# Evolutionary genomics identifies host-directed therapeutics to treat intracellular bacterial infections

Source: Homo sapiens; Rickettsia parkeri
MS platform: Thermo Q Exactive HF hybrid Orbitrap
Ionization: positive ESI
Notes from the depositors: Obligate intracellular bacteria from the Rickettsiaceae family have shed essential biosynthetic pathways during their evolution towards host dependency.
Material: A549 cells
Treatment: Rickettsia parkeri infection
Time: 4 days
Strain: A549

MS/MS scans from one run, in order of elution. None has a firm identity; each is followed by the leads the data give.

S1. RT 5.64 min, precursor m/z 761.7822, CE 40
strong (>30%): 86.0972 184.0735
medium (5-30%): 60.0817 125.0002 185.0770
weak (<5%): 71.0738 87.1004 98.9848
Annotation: Fragments with one fitting formula: 86.0972 C5H12N+, 60.0817 C3H10N+. The spectrum may be mixed.

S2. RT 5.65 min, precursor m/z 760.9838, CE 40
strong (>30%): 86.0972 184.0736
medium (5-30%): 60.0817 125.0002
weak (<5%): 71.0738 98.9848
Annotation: Fragments with one fitting formula: 86.0972 C5H12N+, 60.0817 C3H10N+. The spectrum may be mixed.

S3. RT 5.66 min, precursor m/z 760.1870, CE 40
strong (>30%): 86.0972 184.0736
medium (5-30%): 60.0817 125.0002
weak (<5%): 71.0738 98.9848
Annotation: Fragments with one fitting formula: 86.0972 C5H12N+, 60.0817 C3H10N+. The spectrum may be mixed.

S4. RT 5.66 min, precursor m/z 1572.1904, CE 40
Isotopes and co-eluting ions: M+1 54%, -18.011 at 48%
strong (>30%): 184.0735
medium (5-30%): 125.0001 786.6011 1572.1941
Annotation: Lipid PC 36:2 (C44H84NO8P, [2M+H]+); chains and positions are not fixed. This ion alone may not settle the call. (p = 0.90).
Peak formulas, by exact mass: 125.0001 C2H6O4P+ | 184.0735 C9H12O4+• | 1572.1941 C88H169N2O16P2+ precursor

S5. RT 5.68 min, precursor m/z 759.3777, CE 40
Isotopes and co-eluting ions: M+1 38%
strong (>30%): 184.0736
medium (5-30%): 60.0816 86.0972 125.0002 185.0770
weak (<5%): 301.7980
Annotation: Fragments with one fitting formula: 86.0972 C5H12N+, 60.0816 C3H10N+.

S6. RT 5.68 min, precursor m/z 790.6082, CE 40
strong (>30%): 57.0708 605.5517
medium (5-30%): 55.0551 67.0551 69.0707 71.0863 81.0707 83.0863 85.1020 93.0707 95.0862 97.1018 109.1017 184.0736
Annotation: Fragments with one fitting formula: 109.1017 C8H13+, 97.1018 C7H13+, 95.0862 C7H11+, 93.0707 C7H9+, 85.1020 C6H13+, 83.0863 C6H11+, 81.0707 C6H9+, 71.0863 C5H11+, 69.0707 C5H9+, 67.0551 C5H7+. The spectrum may be mixed.

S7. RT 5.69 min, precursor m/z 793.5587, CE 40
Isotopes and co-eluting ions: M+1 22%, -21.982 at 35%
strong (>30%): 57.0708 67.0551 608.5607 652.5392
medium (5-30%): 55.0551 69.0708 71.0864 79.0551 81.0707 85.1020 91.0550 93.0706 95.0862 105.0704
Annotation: Fragments with one fitting formula: 105.0704 C8H9+, 95.0862 C7H11+, 93.0706 C7H9+, 91.0550 C7H7+, 85.1020 C6H13+, 81.0707 C6H9+, 79.0551 C6H7+, 71.0864 C5H11+, 69.0708 C5H9+, 67.0551 C5H7+. Commonly read as 91.0550 (benzyl or tropylium), though other structures fit.

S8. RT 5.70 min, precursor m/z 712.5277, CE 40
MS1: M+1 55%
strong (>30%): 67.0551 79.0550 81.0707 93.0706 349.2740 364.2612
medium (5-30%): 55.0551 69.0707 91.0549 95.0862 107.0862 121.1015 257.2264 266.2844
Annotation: Ion formula C40H75NO7P+; adduct and structure open. Likely class: Glycerophospholipids. (p = 0.95).
Peak formulas, by exact mass: 55.0551 C4H7+ | 67.0551 C5H7+ | 69.0707 C5H9+ | 79.0550 C6H7+ | 81.0707 C6H9+ | 91.0549 C7H7+ | 93.0706 C7H9+ | 95.0862 C7H11+ | 107.0862 C8H11+ | 121.1015 C9H13+
